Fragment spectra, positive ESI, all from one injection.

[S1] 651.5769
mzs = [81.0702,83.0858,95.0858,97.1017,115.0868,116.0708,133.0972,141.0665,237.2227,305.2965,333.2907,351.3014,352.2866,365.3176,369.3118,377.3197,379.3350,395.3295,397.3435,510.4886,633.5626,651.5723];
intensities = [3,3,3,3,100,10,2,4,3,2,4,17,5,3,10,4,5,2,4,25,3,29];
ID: Small ions: 116.0708 C5H10NO2+, 115.0868 C5H11N2O+. Eluted at 8.1 min.

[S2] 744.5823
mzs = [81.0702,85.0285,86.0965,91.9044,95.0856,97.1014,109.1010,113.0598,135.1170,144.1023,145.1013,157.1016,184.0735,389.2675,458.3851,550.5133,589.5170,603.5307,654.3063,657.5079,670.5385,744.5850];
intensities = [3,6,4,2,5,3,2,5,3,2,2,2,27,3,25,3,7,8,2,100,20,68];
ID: Small ions: 95.0856 C7H11+, 85.0285 C4H5O2+. Eluted at 8.1 min.

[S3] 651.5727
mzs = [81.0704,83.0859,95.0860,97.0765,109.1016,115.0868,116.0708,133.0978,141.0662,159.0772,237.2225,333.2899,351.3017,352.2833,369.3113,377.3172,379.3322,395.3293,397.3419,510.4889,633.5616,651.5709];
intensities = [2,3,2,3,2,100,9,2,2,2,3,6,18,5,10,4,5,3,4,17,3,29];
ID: Small ions: 116.0708 C5H10NO2+, 115.0868 C5H11N2O+. Eluted at 8.1 min.

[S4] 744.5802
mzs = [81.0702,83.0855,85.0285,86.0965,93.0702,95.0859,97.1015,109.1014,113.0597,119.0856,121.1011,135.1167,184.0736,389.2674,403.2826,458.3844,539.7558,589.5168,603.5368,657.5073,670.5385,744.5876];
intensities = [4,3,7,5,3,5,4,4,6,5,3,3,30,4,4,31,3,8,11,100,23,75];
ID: Small ions: 113.0597 C6H9O2+, 86.0965 C5H12N+, 85.0285 C4H5O2+. Eluted at 8.1 min.

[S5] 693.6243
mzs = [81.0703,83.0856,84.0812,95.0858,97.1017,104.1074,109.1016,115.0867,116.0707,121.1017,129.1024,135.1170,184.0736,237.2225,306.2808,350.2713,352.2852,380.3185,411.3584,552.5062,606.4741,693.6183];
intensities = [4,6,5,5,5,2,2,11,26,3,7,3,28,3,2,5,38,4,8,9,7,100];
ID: Small ions: 135.1170 C10H15+, 129.1024 C6H13N2O+, 121.1017 C9H13+, 116.0707 C5H10NO2+, 115.0867 C5H11N2O+, 109.1016 C8H13+, 104.1074 C5H14NO+, 97.1017 C7H13+, 95.0858 C7H11+, 84.0812 C5H10N+, 83.0856 C6H11+, 81.0703 C6H9+. Eluted at 8.1 min.

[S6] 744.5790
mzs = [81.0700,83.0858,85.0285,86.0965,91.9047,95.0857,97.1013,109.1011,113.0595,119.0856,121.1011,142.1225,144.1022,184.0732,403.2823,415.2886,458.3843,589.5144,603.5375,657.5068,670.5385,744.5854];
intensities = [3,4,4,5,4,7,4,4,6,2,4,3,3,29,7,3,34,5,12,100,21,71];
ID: Small ions: 95.0857 C7H11+, 86.0965 C5H12N+. Eluted at 8.2 min.

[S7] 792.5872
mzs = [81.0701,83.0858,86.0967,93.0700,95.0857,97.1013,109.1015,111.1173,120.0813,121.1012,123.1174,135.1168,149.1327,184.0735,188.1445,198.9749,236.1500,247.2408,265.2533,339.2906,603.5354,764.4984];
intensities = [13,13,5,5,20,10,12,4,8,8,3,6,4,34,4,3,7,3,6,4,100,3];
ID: Small ions: 135.1168 C10H15+, 121.1012 C9H13+, 120.0813 C8H10N+, 109.1015 C8H13+, 97.1013 C7H13+, 95.0857 C7H11+, 86.0967 C5H12N+, 83.0858 C6H11+, 81.0701 C6H9+. Eluted at 8.2 min.

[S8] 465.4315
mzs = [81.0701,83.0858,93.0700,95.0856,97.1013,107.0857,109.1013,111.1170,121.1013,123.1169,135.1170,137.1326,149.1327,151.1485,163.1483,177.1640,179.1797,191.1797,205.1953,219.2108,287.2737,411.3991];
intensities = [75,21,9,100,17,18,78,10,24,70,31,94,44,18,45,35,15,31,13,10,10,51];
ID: Ion C30H57O3+, likely [M+H]+ of C30H56O3; structure open. Eluted at 8.2 min.
Peaks: 411.3991: C30H51+; 219.2108: C16H27+; 205.1953: C15H25+; 191.1797: C14H23+; 179.1797: C13H23+; 177.1640: C13H21+; 163.1483: C12H19+; 151.1485: C11H19+; 149.1327: C11H17+; 137.1326: C10H17+; 135.1170: C10H15+; 123.1169: C9H15+; 121.1013: C9H13+; 111.1170: C8H15+; 109.1013: C8H13+; 107.0857: C8H11+; 97.1013: C7H13+; 95.0856: C7H11+; 93.0700: C7H9+; 83.0858: C6H11+; 81.0701: C6H9+

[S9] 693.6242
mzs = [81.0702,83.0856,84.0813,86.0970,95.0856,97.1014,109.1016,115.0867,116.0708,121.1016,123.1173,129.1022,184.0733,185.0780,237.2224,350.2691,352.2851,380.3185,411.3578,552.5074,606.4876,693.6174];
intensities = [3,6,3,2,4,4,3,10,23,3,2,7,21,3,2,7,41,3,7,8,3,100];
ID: Small ions: 129.1022 C6H13N2O+, 123.1173 C9H15+, 121.1016 C9H13+, 116.0708 C5H10NO2+, 115.0867 C5H11N2O+, 109.1016 C8H13+, 97.1014 C7H13+, 95.0856 C7H11+, 86.0970 C5H12N+, 84.0813 C5H10N+, 83.0856 C6H11+, 81.0702 C6H9+. Eluted at 8.3 min.

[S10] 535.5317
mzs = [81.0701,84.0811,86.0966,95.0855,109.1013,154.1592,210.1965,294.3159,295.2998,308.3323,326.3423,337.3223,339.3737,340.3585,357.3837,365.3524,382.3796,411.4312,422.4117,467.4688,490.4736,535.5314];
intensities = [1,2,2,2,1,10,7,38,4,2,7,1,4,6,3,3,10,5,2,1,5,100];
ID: Best ion formula, uncertain: C33H67N4O+. Eluted at 8.3 min.
Peaks: 535.5314: C33H67N4O+ (precursor); 490.4736: C31H60N3O+; 422.4117: C26H52N3O+; 411.4312: C26H55N2O+; 382.3796: C23H48N3O+; 365.3524: C23H45N2O+; 357.3837: C22H49N2O+; 340.3585: C22H46NO+; 339.3737: C22H47N2+; 326.3423: C21H44NO+; 308.3323: C21H42N+; 295.2998: C20H39O+; 294.3159: C20H40N+; 210.1965: C12H24N3+; 154.1592: C10H20N+; 95.0855: C7H11+; 86.0966: C5H12N+; 84.0811: C5H10N+

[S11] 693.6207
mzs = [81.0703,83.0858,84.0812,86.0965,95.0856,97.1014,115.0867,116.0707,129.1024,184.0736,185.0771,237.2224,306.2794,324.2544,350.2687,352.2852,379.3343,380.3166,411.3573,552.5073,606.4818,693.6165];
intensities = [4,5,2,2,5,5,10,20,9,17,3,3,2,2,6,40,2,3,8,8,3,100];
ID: Small ions: 129.1024 C6H13N2O+, 116.0707 C5H10NO2+, 115.0867 C5H11N2O+, 97.1014 C7H13+, 95.0856 C7H11+, 86.0965 C5H12N+, 84.0812 C5H10N+, 83.0858 C6H11+, 81.0703 C6H9+. Eluted at 8.3 min.

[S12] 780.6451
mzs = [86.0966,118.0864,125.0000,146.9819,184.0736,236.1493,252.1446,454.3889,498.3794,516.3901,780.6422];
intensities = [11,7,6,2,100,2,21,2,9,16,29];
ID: Small ions: 118.0864 C5H12NO2+, 86.0966 C5H12N+. Eluted at 8.3 min.

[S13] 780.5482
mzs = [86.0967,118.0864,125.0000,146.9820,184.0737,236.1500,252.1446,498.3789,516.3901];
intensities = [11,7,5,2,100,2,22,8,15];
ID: Best ion formula, uncertain: C42H80NNaO8P+. This ion alone may not settle the call. Eluted at 8.3 min.
Peaks: 118.0864: C5H12NO2+; 86.0967: C5H12N+

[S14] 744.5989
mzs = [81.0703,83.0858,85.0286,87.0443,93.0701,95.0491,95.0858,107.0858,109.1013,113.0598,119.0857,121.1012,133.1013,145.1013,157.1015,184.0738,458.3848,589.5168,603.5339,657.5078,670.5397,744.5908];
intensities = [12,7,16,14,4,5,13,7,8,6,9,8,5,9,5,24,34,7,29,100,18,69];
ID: Small ions: 157.1015 C12H13+, 145.1013 C11H13+, 133.1013 C10H13+, 121.1012 C9H13+, 119.0857 C9H11+, 113.0598 C6H9O2+, 109.1013 C8H13+, 107.0858 C8H11+, 95.0858 C7H11+, 95.0491 C6H7O+, 87.0443 C4H7O2+, 85.0286 C4H5O2+, 83.0858 C6H11+, 81.0703 C6H9+. Eluted at 8.3 min.

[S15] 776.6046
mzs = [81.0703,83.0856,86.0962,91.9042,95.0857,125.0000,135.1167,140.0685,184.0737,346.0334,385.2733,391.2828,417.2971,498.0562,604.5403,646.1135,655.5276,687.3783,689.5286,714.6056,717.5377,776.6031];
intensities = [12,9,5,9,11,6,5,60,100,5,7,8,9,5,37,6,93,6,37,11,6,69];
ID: Small ions: 135.1167 C10H15+, 95.0857 C7H11+, 86.0962 C5H12N+, 83.0856 C6H11+, 81.0703 C6H9+. Eluted at 8.3 min.

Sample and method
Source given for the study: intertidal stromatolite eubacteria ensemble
Instrument: Q Exactive
Study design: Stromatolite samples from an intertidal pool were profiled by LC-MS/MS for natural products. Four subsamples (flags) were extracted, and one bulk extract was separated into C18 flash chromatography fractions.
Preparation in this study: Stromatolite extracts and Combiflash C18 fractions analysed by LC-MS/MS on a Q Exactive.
Flag: 10
Material: stromatolite
Setting: intertidal pool
Project: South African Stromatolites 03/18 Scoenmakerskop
